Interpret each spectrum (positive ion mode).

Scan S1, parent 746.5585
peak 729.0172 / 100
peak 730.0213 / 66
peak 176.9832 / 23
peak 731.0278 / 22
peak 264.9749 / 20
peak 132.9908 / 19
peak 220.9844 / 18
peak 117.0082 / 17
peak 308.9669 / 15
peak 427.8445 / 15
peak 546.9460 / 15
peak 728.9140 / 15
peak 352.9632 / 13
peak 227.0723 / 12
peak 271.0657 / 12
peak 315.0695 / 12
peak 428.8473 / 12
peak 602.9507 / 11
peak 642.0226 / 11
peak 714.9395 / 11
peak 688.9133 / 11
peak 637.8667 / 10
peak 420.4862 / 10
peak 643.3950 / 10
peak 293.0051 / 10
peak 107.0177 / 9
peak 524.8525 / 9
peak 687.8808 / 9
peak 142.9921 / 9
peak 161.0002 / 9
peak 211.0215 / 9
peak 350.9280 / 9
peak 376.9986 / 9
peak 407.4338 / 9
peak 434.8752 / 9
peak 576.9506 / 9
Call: Best ion formula, uncertain: C37H80NO13+. A better scan would help confirm this. Eluted at 394 s.

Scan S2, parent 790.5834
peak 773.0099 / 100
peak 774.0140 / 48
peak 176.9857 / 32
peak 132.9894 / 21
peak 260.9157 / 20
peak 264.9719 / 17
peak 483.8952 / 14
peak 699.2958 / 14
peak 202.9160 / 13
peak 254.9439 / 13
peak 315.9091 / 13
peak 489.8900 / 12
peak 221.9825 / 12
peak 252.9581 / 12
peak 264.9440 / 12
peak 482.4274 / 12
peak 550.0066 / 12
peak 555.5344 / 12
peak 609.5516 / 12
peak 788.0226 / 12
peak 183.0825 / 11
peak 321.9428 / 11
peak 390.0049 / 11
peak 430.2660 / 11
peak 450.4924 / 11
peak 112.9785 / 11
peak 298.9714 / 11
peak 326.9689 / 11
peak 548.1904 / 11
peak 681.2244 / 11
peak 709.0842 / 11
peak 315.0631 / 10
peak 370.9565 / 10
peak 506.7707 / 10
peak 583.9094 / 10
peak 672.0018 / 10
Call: Best ion formula, uncertain: C39H84NO14+. A better scan would help confirm this. Eluted at 395 s.

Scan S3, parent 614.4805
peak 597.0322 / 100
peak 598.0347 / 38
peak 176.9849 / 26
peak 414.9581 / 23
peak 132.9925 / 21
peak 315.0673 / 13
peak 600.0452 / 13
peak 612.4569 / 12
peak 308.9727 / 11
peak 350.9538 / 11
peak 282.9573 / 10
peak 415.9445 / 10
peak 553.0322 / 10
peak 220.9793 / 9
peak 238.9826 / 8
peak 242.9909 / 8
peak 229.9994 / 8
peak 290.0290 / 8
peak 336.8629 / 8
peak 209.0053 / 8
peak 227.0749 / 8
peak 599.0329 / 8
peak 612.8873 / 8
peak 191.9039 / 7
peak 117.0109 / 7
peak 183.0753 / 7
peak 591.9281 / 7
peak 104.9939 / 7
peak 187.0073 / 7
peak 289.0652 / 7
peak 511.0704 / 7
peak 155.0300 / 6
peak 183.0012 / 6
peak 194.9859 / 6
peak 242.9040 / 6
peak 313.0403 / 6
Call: Best ion formula, uncertain: C31H68NO10+. A better scan would help confirm this. Eluted at 395 s.

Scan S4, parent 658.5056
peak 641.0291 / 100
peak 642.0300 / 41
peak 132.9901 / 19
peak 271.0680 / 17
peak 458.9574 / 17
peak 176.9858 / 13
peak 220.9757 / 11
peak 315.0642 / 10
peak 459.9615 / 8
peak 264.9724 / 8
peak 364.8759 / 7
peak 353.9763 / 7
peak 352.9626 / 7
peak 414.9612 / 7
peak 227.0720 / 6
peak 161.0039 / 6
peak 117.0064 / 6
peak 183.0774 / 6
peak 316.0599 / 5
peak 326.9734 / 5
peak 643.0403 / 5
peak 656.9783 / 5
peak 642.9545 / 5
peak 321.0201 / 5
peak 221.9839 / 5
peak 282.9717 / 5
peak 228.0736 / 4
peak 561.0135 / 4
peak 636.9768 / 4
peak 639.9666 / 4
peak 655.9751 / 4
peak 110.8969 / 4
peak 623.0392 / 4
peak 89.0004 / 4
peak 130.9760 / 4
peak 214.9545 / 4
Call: Best ion formula, uncertain: C33H72NO11+. A better scan would help confirm this. Eluted at 396 s.

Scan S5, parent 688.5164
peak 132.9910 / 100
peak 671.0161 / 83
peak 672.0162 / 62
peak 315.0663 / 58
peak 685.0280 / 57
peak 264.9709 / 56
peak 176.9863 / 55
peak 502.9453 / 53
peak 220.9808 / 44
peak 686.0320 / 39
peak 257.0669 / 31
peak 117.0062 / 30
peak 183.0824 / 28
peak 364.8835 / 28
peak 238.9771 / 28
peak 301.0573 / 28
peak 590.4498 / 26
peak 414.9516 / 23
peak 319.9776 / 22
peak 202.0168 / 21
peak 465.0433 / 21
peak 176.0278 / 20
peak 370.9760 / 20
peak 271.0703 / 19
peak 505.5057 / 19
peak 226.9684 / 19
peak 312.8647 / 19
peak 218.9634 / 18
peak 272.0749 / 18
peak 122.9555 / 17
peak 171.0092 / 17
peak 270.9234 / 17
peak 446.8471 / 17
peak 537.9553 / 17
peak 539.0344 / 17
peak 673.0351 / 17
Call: Best ion formula, uncertain: C34H74NO12+. A better scan would help confirm this. Eluted at 396 s.

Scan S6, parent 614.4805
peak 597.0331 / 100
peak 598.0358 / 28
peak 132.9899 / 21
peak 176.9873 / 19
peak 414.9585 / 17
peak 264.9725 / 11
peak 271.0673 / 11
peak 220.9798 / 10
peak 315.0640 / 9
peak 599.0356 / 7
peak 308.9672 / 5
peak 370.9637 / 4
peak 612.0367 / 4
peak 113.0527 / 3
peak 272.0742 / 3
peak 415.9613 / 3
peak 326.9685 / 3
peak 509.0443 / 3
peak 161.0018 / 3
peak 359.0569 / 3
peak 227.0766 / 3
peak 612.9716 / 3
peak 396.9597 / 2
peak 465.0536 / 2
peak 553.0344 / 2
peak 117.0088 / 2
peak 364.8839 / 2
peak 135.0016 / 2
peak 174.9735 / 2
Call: Composition C31H68NO10+; not identified further. A better scan would help confirm this. Eluted at 397 s.

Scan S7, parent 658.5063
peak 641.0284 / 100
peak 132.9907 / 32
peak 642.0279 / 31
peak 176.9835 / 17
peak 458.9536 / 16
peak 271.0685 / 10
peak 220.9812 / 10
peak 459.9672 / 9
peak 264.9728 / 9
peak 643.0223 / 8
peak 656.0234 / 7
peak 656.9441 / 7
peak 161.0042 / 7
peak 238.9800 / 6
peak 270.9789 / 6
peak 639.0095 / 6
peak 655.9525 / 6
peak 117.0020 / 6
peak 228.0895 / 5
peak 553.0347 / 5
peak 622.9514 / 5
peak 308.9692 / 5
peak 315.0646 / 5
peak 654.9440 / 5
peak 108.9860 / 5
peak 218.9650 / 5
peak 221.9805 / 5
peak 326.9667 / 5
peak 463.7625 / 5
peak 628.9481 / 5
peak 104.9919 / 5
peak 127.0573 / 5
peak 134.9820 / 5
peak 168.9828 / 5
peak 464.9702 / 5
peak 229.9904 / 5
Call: Best ion formula, uncertain: C33H72NO11+. A better scan would help confirm this. Eluted at 397 s.

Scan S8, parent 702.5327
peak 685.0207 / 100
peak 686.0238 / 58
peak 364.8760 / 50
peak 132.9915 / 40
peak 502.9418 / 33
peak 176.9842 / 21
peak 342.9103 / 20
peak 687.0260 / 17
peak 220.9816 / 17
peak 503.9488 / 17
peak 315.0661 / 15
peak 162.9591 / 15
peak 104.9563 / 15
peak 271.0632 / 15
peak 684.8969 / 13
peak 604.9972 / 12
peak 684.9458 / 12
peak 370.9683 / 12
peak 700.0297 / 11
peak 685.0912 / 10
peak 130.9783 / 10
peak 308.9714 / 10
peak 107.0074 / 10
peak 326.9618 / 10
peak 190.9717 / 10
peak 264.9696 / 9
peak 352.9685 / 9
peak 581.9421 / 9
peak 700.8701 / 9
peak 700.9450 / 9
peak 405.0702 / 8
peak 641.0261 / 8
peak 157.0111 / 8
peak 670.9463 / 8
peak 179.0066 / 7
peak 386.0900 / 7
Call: Best ion formula, uncertain: C35H76NO12+. A better scan would help confirm this. Eluted at 397 s.

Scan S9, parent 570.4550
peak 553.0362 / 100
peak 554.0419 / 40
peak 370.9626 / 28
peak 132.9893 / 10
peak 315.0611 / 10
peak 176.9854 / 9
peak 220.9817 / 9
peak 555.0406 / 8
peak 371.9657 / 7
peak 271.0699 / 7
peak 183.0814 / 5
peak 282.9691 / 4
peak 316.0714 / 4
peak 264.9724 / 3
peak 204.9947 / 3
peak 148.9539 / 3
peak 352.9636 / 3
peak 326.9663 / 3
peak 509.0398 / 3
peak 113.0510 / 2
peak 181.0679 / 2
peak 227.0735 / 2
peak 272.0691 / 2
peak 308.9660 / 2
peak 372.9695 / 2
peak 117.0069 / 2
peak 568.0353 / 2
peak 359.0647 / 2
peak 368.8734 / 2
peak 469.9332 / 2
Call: Best ion formula, uncertain: C29H64NO9+. A better scan would help confirm this. Some main peaks are unassigned, so the spectrum may be mixed. Eluted at 397 s.

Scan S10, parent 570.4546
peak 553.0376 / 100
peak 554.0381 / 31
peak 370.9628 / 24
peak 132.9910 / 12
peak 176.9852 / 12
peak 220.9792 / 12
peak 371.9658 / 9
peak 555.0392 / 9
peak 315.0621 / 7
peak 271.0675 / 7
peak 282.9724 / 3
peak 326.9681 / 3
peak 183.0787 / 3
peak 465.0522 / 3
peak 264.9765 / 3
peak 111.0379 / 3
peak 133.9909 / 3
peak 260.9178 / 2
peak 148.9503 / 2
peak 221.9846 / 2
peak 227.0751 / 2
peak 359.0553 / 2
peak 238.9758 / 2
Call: Best ion formula, uncertain: C29H64NO9+. A better scan would help confirm this. Some main peaks are unassigned, so the spectrum may be mixed. Eluted at 398 s.

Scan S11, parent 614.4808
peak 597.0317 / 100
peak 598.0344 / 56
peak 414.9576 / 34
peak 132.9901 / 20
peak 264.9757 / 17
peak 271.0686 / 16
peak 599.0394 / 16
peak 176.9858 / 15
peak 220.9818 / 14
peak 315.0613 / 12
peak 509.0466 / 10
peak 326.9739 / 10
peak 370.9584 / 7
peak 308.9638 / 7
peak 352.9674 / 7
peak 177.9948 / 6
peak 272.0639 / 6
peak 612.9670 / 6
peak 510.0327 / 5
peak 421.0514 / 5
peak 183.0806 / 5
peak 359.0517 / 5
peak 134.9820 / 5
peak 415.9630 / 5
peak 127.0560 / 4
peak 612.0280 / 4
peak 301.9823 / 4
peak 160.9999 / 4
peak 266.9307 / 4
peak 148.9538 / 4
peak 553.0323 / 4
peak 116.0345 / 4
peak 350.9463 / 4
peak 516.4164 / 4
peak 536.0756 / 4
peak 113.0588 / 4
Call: Best ion formula, uncertain: C31H68NO10+. A better scan would help confirm this. Eluted at 398 s.

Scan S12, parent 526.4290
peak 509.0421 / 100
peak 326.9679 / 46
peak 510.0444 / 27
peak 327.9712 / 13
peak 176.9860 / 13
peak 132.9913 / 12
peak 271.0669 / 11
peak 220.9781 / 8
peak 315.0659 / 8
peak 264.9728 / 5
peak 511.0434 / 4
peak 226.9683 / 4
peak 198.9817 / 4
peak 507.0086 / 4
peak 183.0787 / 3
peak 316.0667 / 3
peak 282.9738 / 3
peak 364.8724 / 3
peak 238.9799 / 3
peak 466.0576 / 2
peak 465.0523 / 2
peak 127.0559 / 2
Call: Best ion formula, uncertain: C27H60NO8+. A better scan would help confirm this. Some main peaks are unassigned, so the spectrum may be mixed. Eluted at 398 s.

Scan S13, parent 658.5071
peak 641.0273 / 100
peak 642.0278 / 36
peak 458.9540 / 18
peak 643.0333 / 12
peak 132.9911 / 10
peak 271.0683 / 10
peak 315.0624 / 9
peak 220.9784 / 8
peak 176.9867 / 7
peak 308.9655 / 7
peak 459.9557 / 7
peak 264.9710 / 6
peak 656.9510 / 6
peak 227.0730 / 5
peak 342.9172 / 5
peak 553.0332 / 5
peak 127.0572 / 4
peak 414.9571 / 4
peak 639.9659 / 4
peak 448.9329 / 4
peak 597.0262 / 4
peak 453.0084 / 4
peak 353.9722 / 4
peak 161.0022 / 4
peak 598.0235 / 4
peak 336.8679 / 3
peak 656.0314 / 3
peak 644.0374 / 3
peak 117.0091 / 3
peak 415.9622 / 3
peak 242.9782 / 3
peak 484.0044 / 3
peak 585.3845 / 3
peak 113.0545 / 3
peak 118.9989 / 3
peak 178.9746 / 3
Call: Best ion formula, uncertain: C33H72NO11+. A better scan would help confirm this. Eluted at 399 s.

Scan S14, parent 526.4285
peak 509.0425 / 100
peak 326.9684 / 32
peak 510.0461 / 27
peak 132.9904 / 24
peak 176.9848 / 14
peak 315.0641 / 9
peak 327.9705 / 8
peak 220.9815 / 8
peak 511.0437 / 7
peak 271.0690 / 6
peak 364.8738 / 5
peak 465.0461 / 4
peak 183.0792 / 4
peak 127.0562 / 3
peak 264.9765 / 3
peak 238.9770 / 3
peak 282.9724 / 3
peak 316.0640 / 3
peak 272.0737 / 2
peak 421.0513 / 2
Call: Best ion formula, uncertain: C27H60NO8+. A better scan would help confirm this. Some main peaks are unassigned, so the spectrum may be mixed. Eluted at 399 s.

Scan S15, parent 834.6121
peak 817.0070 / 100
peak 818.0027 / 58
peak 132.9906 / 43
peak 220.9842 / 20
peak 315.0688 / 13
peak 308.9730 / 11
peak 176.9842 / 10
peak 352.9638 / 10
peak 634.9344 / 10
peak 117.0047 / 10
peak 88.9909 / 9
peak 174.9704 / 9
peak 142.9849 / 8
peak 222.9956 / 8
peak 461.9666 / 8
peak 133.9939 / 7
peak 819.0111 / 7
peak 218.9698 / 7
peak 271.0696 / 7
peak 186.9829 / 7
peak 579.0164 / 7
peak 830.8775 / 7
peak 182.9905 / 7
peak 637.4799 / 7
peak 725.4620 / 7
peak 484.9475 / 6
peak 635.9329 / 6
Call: Best ion formula, uncertain: C41H88NO15+. A better scan would help confirm this. Eluted at 399 s.

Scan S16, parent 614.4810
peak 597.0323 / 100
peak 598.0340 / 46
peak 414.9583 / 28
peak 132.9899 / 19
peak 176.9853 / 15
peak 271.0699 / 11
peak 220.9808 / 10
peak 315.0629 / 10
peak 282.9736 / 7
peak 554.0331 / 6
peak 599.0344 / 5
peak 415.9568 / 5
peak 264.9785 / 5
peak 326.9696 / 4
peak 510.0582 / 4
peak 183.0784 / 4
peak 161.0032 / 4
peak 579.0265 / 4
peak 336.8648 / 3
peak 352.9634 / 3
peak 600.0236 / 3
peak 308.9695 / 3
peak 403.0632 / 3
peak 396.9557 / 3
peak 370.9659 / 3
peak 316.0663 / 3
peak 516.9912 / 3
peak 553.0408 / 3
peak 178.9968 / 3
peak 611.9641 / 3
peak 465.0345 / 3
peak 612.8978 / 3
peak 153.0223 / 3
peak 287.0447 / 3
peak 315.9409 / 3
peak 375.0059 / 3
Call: Composition C31H68NO10+; not identified further. A better scan would help confirm this. Eluted at 400 s.

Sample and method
Species: Homo sapiens
MS platform: maXis
Material: skin swab
Project: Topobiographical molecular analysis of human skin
